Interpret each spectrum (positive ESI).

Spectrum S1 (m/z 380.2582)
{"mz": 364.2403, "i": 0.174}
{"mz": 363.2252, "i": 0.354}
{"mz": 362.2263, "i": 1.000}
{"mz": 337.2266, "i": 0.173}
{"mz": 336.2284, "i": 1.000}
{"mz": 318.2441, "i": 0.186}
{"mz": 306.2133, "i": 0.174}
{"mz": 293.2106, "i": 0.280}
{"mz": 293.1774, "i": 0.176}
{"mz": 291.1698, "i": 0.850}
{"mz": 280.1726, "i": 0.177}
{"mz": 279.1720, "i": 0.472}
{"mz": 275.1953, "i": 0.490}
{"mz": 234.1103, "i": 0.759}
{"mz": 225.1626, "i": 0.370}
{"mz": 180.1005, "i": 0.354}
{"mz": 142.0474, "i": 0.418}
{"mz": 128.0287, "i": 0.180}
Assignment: No formula scored well. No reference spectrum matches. RT = 12.0 min

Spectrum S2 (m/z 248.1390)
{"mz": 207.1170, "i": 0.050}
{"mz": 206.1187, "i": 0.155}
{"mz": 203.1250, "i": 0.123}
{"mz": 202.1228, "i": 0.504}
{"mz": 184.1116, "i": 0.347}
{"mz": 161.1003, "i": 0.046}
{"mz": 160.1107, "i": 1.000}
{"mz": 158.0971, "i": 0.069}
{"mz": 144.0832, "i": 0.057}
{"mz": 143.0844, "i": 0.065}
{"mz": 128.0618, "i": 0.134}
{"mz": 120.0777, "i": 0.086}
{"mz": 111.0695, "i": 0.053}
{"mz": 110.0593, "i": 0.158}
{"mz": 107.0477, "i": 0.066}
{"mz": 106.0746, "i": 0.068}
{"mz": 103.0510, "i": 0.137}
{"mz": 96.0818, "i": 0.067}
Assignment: Low-mass fragments fit 96.0818 C6H10N+. Ranked ion formulas (unconfirmed): C13H18N3O2+ (score 0.59, explains 79%). If right, neutral C13H17N3O2, [M+H]+. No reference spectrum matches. RT = 11.3 min

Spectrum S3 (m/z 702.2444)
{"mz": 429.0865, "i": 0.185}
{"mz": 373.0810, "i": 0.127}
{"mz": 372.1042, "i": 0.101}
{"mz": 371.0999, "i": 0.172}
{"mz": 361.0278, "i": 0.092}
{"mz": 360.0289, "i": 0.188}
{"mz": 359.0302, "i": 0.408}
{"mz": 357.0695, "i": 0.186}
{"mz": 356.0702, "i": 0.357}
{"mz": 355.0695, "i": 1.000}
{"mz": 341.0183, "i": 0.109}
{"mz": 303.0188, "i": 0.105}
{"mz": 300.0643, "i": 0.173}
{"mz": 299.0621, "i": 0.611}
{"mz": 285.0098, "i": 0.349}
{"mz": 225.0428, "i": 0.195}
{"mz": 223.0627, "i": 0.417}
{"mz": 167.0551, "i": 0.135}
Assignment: Likely siloxane background ion. RT = 12.9 min

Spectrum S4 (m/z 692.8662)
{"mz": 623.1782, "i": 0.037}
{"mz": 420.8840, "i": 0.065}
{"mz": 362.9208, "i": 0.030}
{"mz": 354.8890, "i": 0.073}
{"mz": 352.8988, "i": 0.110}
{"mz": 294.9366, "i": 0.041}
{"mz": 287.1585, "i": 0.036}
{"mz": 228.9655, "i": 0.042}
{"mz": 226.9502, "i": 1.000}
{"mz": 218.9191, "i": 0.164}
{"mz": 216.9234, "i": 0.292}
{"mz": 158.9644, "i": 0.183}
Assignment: Likely inorganic or metal-containing ion. A better scan would help confirm this. RT = 20.2 min

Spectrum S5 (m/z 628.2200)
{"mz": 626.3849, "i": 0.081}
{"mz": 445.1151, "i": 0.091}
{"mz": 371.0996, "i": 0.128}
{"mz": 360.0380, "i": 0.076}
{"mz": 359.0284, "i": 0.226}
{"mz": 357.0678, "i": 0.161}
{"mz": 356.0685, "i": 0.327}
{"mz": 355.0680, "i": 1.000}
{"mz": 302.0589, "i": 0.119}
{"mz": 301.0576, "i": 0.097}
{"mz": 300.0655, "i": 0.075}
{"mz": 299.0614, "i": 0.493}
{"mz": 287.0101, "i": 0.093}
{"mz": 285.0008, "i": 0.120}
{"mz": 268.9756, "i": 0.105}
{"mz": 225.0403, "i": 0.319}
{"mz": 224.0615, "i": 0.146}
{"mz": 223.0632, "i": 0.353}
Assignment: Likely siloxane background ion. RT = 12.3 min

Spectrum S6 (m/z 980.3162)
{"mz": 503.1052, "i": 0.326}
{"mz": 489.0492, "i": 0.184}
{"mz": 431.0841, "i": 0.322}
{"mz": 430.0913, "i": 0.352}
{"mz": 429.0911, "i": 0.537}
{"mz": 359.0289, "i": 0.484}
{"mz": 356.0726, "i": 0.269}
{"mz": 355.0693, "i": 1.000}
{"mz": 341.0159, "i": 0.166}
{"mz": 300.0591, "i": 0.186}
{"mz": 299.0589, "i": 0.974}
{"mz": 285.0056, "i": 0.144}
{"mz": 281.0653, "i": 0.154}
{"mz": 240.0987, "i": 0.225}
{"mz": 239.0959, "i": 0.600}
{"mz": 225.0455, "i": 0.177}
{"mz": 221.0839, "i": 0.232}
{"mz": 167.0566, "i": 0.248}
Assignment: Likely siloxane background ion. RT = 13.1 min

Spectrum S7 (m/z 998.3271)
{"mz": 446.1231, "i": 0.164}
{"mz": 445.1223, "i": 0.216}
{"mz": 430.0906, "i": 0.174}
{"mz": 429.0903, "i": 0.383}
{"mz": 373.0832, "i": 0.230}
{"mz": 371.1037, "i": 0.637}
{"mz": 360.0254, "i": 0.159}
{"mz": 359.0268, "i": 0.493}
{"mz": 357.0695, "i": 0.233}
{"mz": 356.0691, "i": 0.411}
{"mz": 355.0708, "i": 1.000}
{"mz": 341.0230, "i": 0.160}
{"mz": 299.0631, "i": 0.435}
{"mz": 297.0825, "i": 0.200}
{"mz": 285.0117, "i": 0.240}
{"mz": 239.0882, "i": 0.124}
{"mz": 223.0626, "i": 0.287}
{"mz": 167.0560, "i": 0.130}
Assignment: Likely siloxane background ion. RT = 13.5 min

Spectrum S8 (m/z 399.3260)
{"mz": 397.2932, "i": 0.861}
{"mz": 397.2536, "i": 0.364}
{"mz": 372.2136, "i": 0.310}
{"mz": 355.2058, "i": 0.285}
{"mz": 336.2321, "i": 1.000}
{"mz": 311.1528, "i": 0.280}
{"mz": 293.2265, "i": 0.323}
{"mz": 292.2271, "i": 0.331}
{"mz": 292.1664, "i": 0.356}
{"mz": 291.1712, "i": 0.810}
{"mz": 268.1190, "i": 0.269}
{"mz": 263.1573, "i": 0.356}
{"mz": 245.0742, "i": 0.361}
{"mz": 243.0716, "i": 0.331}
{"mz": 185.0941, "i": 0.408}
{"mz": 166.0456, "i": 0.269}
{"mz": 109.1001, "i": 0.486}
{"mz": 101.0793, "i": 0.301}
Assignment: No formula scored well. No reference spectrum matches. RT = 12.2 min

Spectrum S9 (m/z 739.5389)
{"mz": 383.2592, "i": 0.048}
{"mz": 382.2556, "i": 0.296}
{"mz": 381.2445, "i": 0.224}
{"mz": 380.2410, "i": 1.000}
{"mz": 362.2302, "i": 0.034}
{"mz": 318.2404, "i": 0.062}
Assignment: Ranked ion formulas (unconfirmed): C41H76N2O7P+ (score 0.09, explains 100%). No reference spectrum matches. RT = 11.3 min

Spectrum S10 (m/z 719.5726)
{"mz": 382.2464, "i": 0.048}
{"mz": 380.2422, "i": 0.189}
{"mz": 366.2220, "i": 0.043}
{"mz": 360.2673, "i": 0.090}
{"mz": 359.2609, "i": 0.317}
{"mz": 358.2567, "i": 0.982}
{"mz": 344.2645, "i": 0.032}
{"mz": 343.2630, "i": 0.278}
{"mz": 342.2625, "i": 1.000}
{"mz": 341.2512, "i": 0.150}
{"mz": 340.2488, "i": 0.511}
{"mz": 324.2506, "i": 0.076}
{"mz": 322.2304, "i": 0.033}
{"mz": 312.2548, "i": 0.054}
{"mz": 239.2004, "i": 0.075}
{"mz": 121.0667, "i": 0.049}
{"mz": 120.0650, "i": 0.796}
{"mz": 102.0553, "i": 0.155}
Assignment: Low-mass fragments fit 120.0650 C4H10NO3+, 102.0553 C4H8NO2+. No formula scored well. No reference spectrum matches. RT = 11.3 min

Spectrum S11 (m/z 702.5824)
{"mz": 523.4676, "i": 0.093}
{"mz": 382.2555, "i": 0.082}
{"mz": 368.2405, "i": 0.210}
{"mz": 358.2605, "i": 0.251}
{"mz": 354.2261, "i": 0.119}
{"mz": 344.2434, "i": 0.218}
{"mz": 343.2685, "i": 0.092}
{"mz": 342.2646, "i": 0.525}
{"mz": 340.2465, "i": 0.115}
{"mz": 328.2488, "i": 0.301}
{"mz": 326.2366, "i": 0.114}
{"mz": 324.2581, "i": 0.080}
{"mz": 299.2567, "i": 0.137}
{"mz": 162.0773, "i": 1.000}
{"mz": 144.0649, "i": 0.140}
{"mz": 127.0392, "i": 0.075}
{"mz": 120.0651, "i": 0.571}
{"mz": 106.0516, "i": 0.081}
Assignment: Low-mass fragments fit 120.0651 C4H10NO3+. Ranked ion formulas (unconfirmed): C40H81NO6P+ (score 0.53, explains 97%). If right, neutral C40H80NO6P, [M+H]+. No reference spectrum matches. RT = 11.5 min

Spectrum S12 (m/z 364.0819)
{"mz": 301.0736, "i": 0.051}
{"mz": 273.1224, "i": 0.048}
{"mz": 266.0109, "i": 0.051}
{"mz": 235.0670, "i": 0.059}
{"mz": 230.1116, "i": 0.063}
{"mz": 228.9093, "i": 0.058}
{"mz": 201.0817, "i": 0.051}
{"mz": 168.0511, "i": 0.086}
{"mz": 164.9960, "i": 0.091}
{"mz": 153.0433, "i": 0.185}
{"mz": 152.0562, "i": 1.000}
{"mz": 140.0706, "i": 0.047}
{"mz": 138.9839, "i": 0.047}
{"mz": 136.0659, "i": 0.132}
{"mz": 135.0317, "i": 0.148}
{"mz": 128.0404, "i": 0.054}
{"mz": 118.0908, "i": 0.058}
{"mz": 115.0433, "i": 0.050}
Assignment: Ranked ion formulas (unconfirmed): C12H18N3O8S+ (score 0.15, explains 85%). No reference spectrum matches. RT = 15.3 min

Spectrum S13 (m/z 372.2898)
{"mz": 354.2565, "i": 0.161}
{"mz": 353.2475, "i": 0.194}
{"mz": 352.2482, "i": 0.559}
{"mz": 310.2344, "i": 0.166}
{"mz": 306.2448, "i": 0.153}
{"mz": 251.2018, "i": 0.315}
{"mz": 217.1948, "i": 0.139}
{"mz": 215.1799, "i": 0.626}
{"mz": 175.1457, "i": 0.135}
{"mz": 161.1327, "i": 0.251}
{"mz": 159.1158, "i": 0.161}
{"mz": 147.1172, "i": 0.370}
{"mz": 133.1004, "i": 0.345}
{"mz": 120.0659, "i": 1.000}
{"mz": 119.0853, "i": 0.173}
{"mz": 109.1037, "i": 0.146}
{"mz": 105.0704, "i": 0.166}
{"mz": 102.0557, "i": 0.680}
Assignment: Low-mass fragments fit 102.0557 C4H8NO2+. No formula scored well. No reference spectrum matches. RT = 11.4 min

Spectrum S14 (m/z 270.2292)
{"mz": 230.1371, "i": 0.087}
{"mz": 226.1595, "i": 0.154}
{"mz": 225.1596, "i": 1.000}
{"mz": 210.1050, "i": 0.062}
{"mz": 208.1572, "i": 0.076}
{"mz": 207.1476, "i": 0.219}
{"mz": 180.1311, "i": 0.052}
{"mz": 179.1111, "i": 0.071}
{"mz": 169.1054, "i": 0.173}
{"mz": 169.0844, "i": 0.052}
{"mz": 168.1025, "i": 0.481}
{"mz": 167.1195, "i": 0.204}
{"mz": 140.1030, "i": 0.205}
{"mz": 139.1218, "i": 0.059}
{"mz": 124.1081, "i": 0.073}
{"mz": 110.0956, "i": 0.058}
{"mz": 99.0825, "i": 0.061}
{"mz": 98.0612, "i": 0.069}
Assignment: No formula scored well. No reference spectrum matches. RT = 12.8 min

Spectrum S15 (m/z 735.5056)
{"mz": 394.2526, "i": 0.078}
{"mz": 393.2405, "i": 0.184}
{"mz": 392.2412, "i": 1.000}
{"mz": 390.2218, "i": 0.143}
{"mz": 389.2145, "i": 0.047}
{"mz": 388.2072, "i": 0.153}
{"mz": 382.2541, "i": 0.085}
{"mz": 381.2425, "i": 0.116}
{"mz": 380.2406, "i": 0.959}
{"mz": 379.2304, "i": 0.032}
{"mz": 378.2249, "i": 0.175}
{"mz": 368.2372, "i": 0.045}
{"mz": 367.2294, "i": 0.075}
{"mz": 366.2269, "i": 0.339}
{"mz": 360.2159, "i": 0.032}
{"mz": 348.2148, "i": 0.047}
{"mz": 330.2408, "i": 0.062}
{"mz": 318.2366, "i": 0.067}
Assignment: Ranked ion formulas (unconfirmed): C42H71O10+ (score 0.15, explains 98%). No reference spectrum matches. RT = 11.4 min

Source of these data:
Species named by the depositors: Colostethus panamansis
MS platform: maXis
Study design: Bacterial isolates cultured from the skin of Panamanian rocket frogs were extracted and profiled by LC-MS/MS to map metabolites onto a 3D frog model. Isolates come from dorsal and ventral body regions of four frogs. Controls include an R2A medium blank and pure compounds.
Run details: medium: R2A broth; extract: ethyl acetate; setting: ventral skin
Study: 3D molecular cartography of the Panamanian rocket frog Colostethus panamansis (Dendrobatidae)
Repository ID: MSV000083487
